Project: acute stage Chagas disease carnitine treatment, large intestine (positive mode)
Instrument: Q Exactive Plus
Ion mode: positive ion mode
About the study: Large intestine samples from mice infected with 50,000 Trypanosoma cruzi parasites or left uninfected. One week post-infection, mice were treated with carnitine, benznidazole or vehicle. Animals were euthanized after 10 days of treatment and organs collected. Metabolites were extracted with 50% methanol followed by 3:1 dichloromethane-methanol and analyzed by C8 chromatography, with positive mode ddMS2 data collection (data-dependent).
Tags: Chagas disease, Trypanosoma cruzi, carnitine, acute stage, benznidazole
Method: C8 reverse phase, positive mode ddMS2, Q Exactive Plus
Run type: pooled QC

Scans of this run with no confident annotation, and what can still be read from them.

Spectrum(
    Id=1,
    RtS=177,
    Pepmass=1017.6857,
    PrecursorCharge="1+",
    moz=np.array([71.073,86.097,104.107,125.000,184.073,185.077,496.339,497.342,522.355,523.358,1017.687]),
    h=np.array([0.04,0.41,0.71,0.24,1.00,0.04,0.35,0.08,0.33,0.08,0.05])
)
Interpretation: Small ions: 104.107 C5H14NO+, 86.097 C5H12N+. Possible markers: 104.107 (choline). No formula scored well. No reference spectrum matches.

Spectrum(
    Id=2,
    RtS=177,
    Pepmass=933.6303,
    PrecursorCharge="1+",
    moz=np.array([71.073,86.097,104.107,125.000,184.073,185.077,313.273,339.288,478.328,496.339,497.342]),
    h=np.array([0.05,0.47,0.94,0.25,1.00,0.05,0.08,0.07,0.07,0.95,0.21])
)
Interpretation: Small ions: 104.107 C5H14NO+, 86.097 C5H12N+. Possible markers: 104.107 (choline). No formula scored well. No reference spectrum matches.

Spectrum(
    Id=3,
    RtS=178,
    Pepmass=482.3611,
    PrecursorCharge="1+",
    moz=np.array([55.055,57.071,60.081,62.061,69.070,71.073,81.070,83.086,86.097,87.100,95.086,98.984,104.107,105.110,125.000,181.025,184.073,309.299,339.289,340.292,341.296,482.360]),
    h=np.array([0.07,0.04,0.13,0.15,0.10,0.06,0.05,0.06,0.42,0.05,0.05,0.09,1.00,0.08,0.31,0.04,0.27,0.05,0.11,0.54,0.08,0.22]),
    label=["C4H7+","C4H9+","C3H10N+","C2H8NO+","C5H9+","","C6H9+","C6H11+","C5H12N+","","C7H11+","H4O4P+","C5H14NO+","","C2H6O4P+","","C5H15NO4P+","","C21H39O3+","","","precursor"]
)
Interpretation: A weak lead: LPC O-16:0, C24H52NO6P, [M+H]+. Estimated probability 0.56.

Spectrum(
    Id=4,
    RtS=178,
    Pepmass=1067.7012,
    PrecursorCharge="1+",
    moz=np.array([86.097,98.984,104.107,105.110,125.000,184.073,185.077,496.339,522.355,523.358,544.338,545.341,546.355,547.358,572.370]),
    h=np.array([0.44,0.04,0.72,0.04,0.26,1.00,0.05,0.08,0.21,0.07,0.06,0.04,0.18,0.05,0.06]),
    label=["C5H12N+","H4O4P+","C5H14NO+","","C2H6O4P+","C5H15NO4P+","","","","","","","","",""]
)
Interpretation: A weak lead: LPC 19:2, C27H52NO7P, [2M+H]+. This ion alone may not settle the call. Estimated probability 0.72.

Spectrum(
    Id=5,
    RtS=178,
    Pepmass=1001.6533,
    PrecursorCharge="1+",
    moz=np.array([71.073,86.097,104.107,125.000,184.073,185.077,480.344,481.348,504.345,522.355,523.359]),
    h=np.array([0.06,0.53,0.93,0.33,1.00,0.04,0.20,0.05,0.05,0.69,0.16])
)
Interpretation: Small ions: 104.107 C5H14NO+, 86.097 C5H12N+. Possible markers: 104.107 (choline). No formula scored well. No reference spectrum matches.

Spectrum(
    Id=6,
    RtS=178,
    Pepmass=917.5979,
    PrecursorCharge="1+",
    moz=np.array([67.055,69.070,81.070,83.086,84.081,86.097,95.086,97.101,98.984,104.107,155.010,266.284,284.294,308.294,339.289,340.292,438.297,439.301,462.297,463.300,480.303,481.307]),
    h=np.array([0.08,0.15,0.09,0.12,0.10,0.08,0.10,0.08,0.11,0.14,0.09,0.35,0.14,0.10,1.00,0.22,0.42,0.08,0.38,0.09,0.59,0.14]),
    label=["C5H7+","C5H9+","C6H9+","C6H11+","C5H10N+","C5H12N+","C7H11+","C7H13+","H4O4P+","C5H14NO+","","C18H36N+","C18H38NO+","C20H38NO+","C21H39O3+","","C21H45NO6P+","","C23H45NO6P+","","",""]
)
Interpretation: Ion formula probably C44H91N2O13P2+. This ion alone may not settle the call. Estimated probability 0.67.

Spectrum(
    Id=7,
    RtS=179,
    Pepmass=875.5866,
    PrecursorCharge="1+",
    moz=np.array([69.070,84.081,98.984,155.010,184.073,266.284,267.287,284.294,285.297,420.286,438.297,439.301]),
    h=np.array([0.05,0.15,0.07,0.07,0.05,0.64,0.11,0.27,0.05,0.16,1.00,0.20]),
    label=["C5H9+","C5H10N+","H4O4P+","","C5H15NO4P+","C18H36N+","","C18H38NO+","","C21H43NO5P+","C21H45NO6P+",""]
)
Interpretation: Ion formula probably C42H89N2O12P2+. Estimated probability 0.58.

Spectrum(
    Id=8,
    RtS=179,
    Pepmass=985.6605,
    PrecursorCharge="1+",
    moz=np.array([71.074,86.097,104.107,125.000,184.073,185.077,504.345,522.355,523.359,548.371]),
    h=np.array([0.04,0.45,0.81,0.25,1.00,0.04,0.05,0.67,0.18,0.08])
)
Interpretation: Small ions: 104.107 C5H14NO+, 86.097 C5H12N+. Possible markers: 104.107 (choline). No formula scored well. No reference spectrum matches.

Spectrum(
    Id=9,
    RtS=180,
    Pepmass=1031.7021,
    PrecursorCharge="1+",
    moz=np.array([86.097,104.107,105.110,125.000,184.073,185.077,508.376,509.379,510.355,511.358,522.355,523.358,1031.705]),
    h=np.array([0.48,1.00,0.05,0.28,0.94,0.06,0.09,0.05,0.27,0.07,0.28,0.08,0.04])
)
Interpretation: Small ions: 104.107 C5H14NO+, 86.097 C5H12N+. Possible markers: 104.107 (choline). No formula scored well. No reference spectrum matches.

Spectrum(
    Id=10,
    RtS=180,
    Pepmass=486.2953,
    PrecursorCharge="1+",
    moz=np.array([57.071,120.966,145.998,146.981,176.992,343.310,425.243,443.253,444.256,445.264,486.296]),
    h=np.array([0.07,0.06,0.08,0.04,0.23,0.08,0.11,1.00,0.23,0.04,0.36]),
    label=["C4H9+","","C2H6NNaO3P+","C2H5NaO4P+","C3H7NaO5P+","","C21H39NaO5P+ (loss of C2H7NO)","C21H41NaO6P+ (loss of C2H5N)","","","precursor"]
)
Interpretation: Likely the lipid LPE O-18:2 (C23H46NO6P, [M+Na]+). Estimated probability 0.87.

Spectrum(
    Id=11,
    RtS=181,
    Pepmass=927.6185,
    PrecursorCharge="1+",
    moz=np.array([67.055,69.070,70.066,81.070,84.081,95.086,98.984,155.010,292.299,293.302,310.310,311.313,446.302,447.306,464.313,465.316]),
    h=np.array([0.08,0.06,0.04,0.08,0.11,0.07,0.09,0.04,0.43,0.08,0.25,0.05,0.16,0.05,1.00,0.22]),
    label=["C5H7+","C5H9+","C4H8N+","C6H9+","C5H10N+","C7H11+","H4O4P+","","C20H38N+","","C20H40NO+","","C23H45NO5P+","","C23H47NO6P+",""]
)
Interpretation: Ion formula probably C46H93N2O12P2+. Estimated probability 0.53.

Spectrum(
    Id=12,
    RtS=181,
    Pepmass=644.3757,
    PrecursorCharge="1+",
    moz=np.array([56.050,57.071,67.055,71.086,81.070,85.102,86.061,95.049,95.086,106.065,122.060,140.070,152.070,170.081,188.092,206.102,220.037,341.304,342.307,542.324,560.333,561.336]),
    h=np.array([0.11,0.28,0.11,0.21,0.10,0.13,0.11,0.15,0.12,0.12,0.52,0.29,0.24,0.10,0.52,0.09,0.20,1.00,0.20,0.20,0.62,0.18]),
    label=["C3H6N+","C4H9+","C5H7+","C5H11+","C6H9+","C6H13+","C4H8NO+","C6H7O+","C7H11+","C7H8N+","C7H8NO+","C7H10NO2+","C8H10NO2+","C8H12NO3+","C8H14NO4+","C8H16NO5+","C7H11NO5P+","C21H41O3+","","C28H49NO7P+","",""]
)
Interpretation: Likely formula C29H58NO12P ([M+H]+, ion C29H59NO12P+). Estimated probability 0.84.
Candidates for C29H58NO12P [M+H]+, with the chance of each: CCCCCCCCCCCCCCCCCC(=O)OCC(O)COP(=O)(O)OCCNCC1(O)OCC(O)C(O)C1O, p=0.30; CCCCCCCCCCCCCCCCCC(=O)OC(CO)COP(=O)(O)OCCNCC1(O)OCC(O)C(O)C1O, p=0.19; something else, p=0.51

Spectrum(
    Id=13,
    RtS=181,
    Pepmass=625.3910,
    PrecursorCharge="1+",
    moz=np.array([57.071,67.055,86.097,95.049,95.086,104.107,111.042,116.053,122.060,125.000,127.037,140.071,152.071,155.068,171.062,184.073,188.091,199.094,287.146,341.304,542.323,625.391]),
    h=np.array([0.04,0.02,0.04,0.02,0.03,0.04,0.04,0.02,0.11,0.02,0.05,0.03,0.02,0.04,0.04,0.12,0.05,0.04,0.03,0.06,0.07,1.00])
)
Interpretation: Ion formula probably C30H59NO10P+. The selected precursor is its M+1 isotope peak. Estimated probability 0.50.

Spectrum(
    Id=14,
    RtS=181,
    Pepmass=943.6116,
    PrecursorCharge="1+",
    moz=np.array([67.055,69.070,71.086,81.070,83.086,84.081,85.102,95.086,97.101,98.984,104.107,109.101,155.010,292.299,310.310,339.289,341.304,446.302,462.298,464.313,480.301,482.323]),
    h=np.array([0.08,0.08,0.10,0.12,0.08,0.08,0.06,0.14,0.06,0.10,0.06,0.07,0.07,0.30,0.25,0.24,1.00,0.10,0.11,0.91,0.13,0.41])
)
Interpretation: Small ions: 109.101 C8H13+, 104.107 C5H14NO+, 97.101 C7H13+, 95.086 C7H11+, 85.102 C6H13+, 84.081 C5H10N+, 83.086 C6H11+, 81.070 C6H9+, 71.086 C5H11+, 69.070 C5H9+, 67.055 C5H7+. No formula scored well. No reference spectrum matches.

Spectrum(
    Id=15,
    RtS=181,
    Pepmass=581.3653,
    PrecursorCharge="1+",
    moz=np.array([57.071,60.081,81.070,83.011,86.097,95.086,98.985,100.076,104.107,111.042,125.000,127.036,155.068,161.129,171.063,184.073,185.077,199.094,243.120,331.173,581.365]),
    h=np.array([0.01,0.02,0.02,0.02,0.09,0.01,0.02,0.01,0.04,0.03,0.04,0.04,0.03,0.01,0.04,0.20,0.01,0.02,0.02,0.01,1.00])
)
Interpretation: Small ions: 104.107 C5H14NO+, 100.076 C5H10NO+, 95.086 C7H11+, 86.097 C5H12N+, 81.070 C6H9+, 60.081 C3H10N+, 57.071 C4H9+. Possible markers: 104.107 (choline). No formula scored well. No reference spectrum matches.
